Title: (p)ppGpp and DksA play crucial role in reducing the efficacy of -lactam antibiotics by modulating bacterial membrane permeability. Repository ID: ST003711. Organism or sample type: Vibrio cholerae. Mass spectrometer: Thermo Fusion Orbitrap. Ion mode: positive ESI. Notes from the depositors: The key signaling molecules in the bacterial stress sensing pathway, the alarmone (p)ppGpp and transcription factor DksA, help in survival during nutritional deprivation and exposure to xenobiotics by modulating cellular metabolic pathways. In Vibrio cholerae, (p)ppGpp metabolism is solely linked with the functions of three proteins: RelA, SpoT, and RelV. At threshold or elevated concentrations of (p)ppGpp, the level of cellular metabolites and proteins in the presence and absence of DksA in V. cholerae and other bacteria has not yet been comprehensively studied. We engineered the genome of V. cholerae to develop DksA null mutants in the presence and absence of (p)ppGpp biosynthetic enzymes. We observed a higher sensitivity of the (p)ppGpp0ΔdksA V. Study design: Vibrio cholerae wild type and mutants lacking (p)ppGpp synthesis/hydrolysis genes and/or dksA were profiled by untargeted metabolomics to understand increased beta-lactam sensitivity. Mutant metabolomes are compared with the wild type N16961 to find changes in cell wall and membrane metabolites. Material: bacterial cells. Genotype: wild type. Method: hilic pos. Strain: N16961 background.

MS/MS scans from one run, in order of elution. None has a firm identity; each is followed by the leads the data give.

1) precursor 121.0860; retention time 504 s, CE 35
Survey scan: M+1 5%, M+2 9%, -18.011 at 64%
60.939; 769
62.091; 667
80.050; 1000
Best ion formula, uncertain: C5H13O3+. Much of the strong signal is not assigned to this ion.

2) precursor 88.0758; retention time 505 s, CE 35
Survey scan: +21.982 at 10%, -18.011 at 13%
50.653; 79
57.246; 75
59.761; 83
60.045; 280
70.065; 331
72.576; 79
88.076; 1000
Ion C4H10NO+, likely [M+H]+ of C4H9NO; structure open.
Structure candidates for C4H9NO [M+H]+, most likely first: N-ethylacetamide, CCNC(C)=O: 0.23; other: 0.77
Peaks: 88.076 = precursor; 70.065 = C4H8N+ (H2O lost); 60.045 = C2H6NO+ (C2H4 lost)

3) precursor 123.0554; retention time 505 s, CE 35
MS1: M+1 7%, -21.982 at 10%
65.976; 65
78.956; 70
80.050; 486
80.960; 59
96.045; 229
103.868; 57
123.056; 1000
Tentatively Nicotinamide, NC(=O)c1cccnc1 (C6H6N2O, [M+H]+).
Structure candidates for C6H6N2O [M+H]+, most likely first: Nicotinamide, NC(=O)c1cccnc1: 0.61; Isonicotinamide, NC(=O)c1ccncc1: 0.33; other: 0.06
Peaks: 123.056 = precursor; 96.045 = C5H6NO+ (HCN lost); 80.050 = C5H6N+ (HNCO lost)

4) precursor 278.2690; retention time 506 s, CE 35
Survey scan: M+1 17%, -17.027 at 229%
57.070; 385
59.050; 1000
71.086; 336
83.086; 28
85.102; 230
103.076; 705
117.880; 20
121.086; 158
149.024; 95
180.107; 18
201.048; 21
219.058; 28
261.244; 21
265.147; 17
[M+NH4]+ of C15H32O3; a weak lead is 1-[2-(2-methoxyethoxy)ethoxy]decane, CCCCCCCCCCOCCOCCOC or something close to it. Class: Organooxygen compounds.
Structure candidates for C15H32O3 [M+NH4]+, most likely first: 1-[2-(2-methoxyethoxy)ethoxy]decane, CCCCCCCCCCOCCOCCOC: 0.52; 2-(1-decoxypropan-2-yloxy)ethanol, CCCCCCCCCCOCC(C)OCCO: 0.04; other: 0.44
Peaks: 121.086 = C5H13O3+; 103.076 = C5H11O2+; 85.102 = C6H13+; 71.086 = C5H11+; 59.050 = C3H7O+; 57.070 = C4H9+

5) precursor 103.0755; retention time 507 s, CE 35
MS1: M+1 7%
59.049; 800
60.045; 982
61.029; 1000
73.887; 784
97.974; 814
Ion C5H11O2+, likely [M+H]+ of C5H10O2; structure open.

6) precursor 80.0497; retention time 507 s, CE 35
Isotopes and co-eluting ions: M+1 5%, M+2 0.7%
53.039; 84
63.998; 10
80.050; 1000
Ion formula C5H6N+; adduct and structure open. Possibly formed in the source.
Peaks: 80.050 = precursor; 53.039 = C4H5+ (HCN lost)

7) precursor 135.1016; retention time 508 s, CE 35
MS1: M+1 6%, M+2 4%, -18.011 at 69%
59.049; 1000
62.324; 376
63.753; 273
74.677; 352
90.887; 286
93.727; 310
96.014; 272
Ion C6H15O3+, likely [M+H]+ of C6H14O3; structure open. Much of the strong signal is not assigned to this ion.

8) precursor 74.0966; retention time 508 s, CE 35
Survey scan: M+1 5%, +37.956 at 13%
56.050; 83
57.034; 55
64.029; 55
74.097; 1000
Ion formula C4H12N+; adduct and structure open.

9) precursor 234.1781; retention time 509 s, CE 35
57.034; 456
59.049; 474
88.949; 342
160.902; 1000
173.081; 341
Ion formula C12H25O4+; adduct and structure open. The selected precursor is its M+1 isotope peak. The spectrum may be mixed.

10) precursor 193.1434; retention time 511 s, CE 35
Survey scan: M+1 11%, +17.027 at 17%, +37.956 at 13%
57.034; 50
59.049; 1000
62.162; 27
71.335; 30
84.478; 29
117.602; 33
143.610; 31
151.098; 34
Ion formula C9H21O4+; adduct and structure open.
Structure candidates for C9H20O4 [M+H]+, most likely first: 2-[2-(2-hydroxypropoxy)propoxy]propan-1-ol, CC(O)COC(C)COC(C)CO: 0.30; 3-[3-(3-hydroxypropoxy)propoxy]propan-1-ol, OCCCOCCCOCCCO: 0.11; CC(CO)OCCCOCCCO (in silico): 0.03; other: 0.56
Peaks: 59.049 = C3H7O+; 57.034 = C3H5O+

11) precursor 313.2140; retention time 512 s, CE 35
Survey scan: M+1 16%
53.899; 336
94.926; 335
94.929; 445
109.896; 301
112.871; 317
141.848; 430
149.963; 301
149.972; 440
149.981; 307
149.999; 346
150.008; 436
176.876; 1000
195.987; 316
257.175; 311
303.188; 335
Ion formula C16H34KO3+; adduct and structure open. Another ion of the same compound would help confirm this. Much of the strong signal is not assigned to this ion.

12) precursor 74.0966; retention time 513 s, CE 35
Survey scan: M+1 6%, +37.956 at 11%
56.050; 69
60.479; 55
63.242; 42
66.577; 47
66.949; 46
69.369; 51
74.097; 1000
Ion formula C4H12N+; adduct and structure open. A better scan would help confirm this.

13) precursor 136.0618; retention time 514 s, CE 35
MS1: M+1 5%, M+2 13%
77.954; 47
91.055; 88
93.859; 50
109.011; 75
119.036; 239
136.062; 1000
Ion formula C5H6N5+; adduct and structure open.

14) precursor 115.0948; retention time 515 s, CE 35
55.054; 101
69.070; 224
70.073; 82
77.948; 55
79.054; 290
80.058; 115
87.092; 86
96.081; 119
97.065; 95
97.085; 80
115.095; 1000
Tentatively Caprolactam, OC1=NCCCCC1 (C6H11NO, [M+H]+). The selected precursor is its M+1 isotope peak. The spectrum may be mixed.

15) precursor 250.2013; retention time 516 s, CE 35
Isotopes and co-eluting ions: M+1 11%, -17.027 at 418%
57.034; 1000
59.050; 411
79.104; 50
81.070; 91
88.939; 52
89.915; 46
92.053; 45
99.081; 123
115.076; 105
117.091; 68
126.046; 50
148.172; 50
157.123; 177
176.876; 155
Best ion formula, uncertain: C12H28NO4+.
Structure candidates for C12H24O4 [M+NH4]+, most likely first: C=CCOCC(C)OCC(C)OCC(C)O: 0.31; 2-[2-(2-prop-2-enoxypropoxy)propoxy]propan-1-ol, C=CCOC(C)COC(C)COC(C)CO: 0.05; other: 0.64
Peaks: 157.123 = C9H17O2+ (C3H11NO2 lost); 117.091 = C6H13O2+; 115.076 = C6H11O2+; 99.081 = C6H11O+; 81.070 = C6H9+; 59.050 = C3H7O+; 57.034 = C3H5O+

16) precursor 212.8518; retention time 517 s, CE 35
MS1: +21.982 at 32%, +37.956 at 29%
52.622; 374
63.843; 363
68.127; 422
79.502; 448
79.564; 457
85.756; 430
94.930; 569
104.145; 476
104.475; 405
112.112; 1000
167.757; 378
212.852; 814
Reads as inorganic or metal-containing ion. A better scan would help confirm this.

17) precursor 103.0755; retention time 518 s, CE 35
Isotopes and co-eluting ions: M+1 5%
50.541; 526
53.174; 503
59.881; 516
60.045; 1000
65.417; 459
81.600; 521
Ion formula C5H11O2+; adduct and structure open. A better scan would help confirm this. Much of the strong signal is not assigned to this ion.

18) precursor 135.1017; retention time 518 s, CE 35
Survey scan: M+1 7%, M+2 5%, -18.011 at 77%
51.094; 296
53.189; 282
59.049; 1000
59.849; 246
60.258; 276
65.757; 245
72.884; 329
Ion formula C6H15O3+; adduct and structure open. A better scan would help confirm this. Much of the strong signal is not assigned to this ion.

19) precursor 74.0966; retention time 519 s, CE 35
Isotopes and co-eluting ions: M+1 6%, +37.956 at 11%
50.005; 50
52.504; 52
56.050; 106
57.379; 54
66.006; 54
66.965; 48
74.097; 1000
Best ion formula, uncertain: C4H12N+.

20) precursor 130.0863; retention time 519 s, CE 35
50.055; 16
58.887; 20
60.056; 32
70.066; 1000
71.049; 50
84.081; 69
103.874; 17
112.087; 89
Ion C6H12NO2+, likely [M+H]+ of C6H11NO2; structure open. The spectrum may be mixed.
Peaks: 84.081 = C5H10N+ (CH2O2 lost); 71.049 = C4H7O+ (C2H5NO lost); 70.066 = C4H8N+ (C2H4O2 lost)

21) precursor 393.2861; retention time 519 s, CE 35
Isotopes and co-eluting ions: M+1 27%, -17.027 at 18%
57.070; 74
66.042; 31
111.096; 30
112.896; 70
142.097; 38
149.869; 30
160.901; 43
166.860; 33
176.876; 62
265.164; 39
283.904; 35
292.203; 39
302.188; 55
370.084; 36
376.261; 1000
Tentatively CC(C)(C)C(=O)Nc1cc(NC(=O)C(C)(C)C)cc(NC(=O)C(C)(C)C)c1 (C21H33N3O3, [M+NH4]+). A better scan would help confirm this.
Structure candidates for C21H33N3O3 [M+NH4]+, most likely first: CC(C)(C)C(=O)Nc1cc(NC(=O)C(C)(C)C)cc(NC(=O)C(C)(C)C)c1: 0.55; other: 0.45
Peaks: 376.261 = C21H34N3O3+ (NH3 lost); 57.070 = C4H9+

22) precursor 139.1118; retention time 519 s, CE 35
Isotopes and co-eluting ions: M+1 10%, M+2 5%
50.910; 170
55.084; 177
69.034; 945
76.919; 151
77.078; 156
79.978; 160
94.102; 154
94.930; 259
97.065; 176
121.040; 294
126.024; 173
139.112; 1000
Tentatively Isophorone, CC1=CC(=O)CC(C)(C)C1 (C9H14O, [M+H]+).

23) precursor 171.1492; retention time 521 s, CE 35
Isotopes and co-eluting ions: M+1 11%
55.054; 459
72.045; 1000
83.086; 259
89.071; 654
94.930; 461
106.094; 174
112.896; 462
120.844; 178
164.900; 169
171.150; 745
Tentatively 3-Cyclohexyl-1,1-dimethylurea, CN(C)C(=O)NC1CCCCC1 (C9H18N2O, [M+H]+).
Structure candidates for C9H18N2O [M+H]+, most likely first: 3-Cyclohexyl-1,1-dimethylurea, CN(C)C(=O)NC1CCCCC1: 0.60; N,N,4,4,6-pentamethyl-5,6-dihydro-1,3-oxazin-2-amine, CC1CC(C)(C)N=C(N(C)C)O1: 0.05; other: 0.35
Peaks: 171.150 = precursor; 89.071 = C3H9N2O+ (C6H10 lost); 83.086 = C6H11+ (C3H8N2O lost); 72.045 = C3H6NO+ (C6H13N lost); 55.054 = C4H7+

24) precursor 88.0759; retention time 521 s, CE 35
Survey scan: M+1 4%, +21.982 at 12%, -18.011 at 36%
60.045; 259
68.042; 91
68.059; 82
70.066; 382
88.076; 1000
Ion formula C4H10NO+; adduct and structure open.
Structure candidates for C4H11NO2 [M+H-H2O]+, most likely first: Diethanolamine, OCCNCCO: 0.30; other: 0.70
Peaks: 88.076 = precursor; 70.066 = C4H8N+ (H2O lost); 60.045 = C2H6NO+ (C2H4 lost)

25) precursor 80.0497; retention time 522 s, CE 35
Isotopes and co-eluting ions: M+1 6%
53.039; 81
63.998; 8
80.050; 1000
Ion formula C5H6N+; adduct and structure open. Possibly formed in the source.
Peaks: 80.050 = precursor; 53.039 = C4H5+ (HCN lost)
